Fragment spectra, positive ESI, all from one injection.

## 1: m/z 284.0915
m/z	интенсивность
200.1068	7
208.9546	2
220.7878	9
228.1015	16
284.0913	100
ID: Tentative composition C16H14NO4+. (p = 0.89). tR 3.4 min.
Fragment ions: 284.0913 C16H14NO4+ (precursor); 228.1015 C14H14NO2+; 200.1068 C13H14NO+

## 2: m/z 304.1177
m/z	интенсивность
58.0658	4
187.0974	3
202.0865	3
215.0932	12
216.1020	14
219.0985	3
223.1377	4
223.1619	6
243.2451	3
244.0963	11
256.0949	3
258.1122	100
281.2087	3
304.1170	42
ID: Ion C16H18NO5+, likely [M+H]+ of C16H17NO5; structure open. (p = 0.87). tR 3.4 min.
Fragment ions: 304.1170 C16H18NO5+ (precursor); 258.1122 C15H16NO3+; 244.0963 C14H14NO3+; 216.1020 C13H14NO2+; 215.0932 C13H13NO2+•

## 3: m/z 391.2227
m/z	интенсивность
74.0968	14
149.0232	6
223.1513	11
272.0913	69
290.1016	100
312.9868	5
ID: Fragments with one fitting formula: 74.0968 C4H12N+. Tentative formulas, best first: C21H31N2O5+ 0.17. tR 3.5 min.

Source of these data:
Acquired on: Q Exactive HF
This injection: run type: pooled QC
Study: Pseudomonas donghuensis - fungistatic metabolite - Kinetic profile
